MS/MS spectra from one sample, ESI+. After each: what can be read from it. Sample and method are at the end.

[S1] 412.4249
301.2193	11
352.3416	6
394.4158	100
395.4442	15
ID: Mass differences fit H2O to 394.4158. Ranked ion formulas (unconfirmed): C25H54N3O+ (25% of fragment height). Eluted at 49.6 min.

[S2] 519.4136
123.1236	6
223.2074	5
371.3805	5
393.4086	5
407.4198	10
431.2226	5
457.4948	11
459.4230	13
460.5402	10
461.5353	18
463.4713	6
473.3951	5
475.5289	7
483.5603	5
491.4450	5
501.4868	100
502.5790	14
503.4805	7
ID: Ion formula probably C31H55N2O4+. A better scan would help confirm this. Eluted at 49.7 min.

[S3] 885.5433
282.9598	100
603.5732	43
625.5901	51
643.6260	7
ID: Ion formula probably C45H83NaO13P+. A better scan would help confirm this. Eluted at 49.5 min.

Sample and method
Organism or sample type: Homo sapiens
Mass spectrometer: LTQ Orbitrap Velos
This injection: time: 7 hours; method: lipidomics, positive mode; material: Calu-3 2B4 cells; treatment: mock infection
Dataset: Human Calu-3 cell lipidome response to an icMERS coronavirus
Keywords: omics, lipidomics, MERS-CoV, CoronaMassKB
